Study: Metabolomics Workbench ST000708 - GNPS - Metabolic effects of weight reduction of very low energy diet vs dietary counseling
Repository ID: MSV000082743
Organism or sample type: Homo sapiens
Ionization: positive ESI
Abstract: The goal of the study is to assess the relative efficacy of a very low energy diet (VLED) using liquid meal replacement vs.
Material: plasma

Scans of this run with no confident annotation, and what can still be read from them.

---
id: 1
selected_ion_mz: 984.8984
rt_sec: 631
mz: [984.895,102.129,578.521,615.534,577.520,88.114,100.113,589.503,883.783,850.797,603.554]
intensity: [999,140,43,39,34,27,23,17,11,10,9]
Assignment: Tentative composition C63H118NO6+. (p = 0.50).
Assigned peaks: 984.895 = C63H118NO6+ precursor | 850.797 = C57H104NO3+ | 615.534 = C40H71O4+ | 603.554 = C36H75O6+ | 589.503 = C37H67NO4+• | 577.520 = C37H69O4+

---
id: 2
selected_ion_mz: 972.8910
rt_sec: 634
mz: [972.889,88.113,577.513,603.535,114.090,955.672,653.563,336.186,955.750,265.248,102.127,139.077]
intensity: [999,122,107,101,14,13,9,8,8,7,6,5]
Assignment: Tentative composition C62H118NO6+. A better scan would help confirm this. (p = 0.70).
Assigned peaks: 972.889 = C62H118NO6+ precursor | 603.535 = C39H71O4+

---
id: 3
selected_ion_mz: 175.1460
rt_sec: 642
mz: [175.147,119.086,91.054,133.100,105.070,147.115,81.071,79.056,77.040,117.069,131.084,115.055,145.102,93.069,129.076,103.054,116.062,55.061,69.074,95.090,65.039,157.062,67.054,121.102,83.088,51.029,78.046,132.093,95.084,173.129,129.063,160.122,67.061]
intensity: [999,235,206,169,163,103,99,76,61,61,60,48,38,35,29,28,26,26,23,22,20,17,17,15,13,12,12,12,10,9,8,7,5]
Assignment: Losses from the precursor: C2H4 to 147.115. Small ions: 133.100 C10H13+, 103.054 C8H7+, 81.071 C6H9+, 67.054 C5H7+. No confident formula. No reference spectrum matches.

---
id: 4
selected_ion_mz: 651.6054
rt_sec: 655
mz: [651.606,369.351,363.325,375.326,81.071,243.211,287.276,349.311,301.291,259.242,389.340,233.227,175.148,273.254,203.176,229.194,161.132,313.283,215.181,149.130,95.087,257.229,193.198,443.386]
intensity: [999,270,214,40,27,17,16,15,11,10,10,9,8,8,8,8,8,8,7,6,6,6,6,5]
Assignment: A weak lead: CE 18:1, C45H78O2, [M+H]+. (p = 0.60).
Assigned peaks: 651.606 = C45H79O2+ precursor | 375.326 = C25H43O2+ | 369.351 = C27H45+ | 363.325 = C24H43O2+ | 349.311 = C23H41O2+ | 301.291 = C22H37+ | 243.211 = C18H27+ | 81.071 = C6H9+

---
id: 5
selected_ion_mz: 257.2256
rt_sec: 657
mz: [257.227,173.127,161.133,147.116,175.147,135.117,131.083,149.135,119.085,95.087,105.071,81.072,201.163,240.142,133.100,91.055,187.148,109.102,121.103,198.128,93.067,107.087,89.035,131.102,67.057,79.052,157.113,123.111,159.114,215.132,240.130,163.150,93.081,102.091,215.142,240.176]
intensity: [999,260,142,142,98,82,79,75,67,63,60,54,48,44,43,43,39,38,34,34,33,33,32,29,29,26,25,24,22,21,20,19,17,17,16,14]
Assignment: Composition C19H29+; not identified further. (p = 0.92).
Assigned peaks: 257.227 = C19H29+ precursor | 201.163 = C15H21+ (C4H8 lost) | 187.148 = C14H19+ (C5H10 lost) | 175.147 = C13H19+ (C6H10 lost) | 161.133 = C12H17+ (C7H12 lost) | 147.116 = C11H15+ | 135.117 = C10H15+ | 133.100 = C10H13+ | 119.085 = C9H11+ | 109.102 = C8H13+ | 105.071 = C8H9+ | 91.055 = C7H7+

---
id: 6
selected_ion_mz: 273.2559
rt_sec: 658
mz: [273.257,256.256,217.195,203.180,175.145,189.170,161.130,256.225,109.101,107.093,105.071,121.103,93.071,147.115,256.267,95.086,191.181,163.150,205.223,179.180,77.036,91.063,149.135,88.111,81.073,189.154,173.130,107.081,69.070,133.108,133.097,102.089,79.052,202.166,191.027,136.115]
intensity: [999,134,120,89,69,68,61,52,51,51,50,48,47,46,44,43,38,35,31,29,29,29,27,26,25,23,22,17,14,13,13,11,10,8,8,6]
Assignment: Tentative composition C20H33+.

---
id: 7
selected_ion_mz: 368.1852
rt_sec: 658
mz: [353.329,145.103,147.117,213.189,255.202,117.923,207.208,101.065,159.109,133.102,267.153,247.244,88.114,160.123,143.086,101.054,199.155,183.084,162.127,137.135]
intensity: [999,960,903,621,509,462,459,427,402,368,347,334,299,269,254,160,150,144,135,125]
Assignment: Tentative composition C22H26NO4+.

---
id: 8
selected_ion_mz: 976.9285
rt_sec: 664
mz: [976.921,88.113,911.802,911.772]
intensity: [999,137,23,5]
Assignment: Tentative composition C62H122NO6+. A better scan would help confirm this.

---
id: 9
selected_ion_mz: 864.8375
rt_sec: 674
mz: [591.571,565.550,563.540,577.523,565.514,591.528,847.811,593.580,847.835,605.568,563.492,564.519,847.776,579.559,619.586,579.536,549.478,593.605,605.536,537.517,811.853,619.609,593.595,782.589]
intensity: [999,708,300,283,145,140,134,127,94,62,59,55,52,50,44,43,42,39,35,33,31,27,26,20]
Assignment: Tentative composition C55H110NO5+. This ion alone may not settle the call. (p = 0.51).
Assigned peaks: 847.811 = C55H107O5+ (NH3 lost) | 591.571 = C39H75O3+ | 579.536 = C37H71O4+ | 563.540 = C37H71O3+

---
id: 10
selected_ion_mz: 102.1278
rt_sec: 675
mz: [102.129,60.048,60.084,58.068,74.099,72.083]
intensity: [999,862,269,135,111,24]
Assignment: Tentative composition C6H16N+. Some main peaks are unassigned, so the spectrum may be mixed.

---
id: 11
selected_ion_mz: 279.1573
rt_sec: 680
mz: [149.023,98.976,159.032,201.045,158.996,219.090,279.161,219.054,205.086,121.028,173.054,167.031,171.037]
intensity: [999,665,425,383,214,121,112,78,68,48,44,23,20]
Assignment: Probably not a sample metabolite as such: calcium adduct ion, CaC10H27N2O4+. (p = 0.73)

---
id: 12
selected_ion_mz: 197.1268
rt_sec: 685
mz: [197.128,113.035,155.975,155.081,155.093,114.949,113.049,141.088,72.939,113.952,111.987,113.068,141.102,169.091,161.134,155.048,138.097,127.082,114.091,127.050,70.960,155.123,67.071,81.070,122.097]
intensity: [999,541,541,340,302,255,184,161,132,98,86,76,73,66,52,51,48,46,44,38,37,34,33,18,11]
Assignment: Tentative composition C10H17N2O2+. This spectrum alone may not be enough to confirm it.

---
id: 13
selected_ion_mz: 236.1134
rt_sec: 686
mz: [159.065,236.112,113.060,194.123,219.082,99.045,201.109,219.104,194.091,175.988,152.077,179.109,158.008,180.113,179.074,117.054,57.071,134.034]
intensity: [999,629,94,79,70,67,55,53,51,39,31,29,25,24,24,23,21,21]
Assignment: [M+NH4]+ of C9H14O6; probably triacetin, CC(=O)OCC(COC(C)=O)OC(C)=O or a near isomer. (p = 0.77).
Assigned peaks: 236.112 = C9H18NO6+ precursor | 159.065 = C7H11O4+ (C2H7NO2 lost) | 113.060 = C6H9O2+ | 99.045 = C5H7O2+
Structure candidates for C9H14O6 [M+NH4]+, most likely first: triacetin, CC(=O)OCC(COC(C)=O)OC(C)=O, p=0.39 | something else, p=0.61

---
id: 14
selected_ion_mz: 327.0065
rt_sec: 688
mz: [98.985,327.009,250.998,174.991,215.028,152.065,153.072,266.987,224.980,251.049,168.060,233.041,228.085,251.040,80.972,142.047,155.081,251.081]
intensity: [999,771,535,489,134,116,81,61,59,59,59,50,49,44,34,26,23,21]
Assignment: Composition C9H19Cl3O4P+; not identified further. A better scan would help confirm this.

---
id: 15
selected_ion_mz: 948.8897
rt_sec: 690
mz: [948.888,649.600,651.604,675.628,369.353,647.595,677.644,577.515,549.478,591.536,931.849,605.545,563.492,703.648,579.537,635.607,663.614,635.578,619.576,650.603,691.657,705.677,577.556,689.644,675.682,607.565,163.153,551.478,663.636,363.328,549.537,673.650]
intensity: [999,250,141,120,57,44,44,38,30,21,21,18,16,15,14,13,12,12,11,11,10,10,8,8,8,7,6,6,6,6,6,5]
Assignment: Composition C60H118NO6+; not identified further. A better scan would help confirm this. (p = 0.94).
Assigned peaks: 948.888 = C60H118NO6+ precursor | 677.644 = C44H85O4+ | 675.628 = C44H83O4+ | 647.595 = C42H79O4+ | 591.536 = C38H71O4+ | 579.537 = C37H71O4+ | 577.515 = C37H69O4+ | 549.478 = C34H63NO4+• | 369.353 = C27H45+

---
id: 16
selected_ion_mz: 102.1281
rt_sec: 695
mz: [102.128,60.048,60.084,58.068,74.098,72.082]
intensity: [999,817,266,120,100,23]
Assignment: Tentative composition C6H16N+.
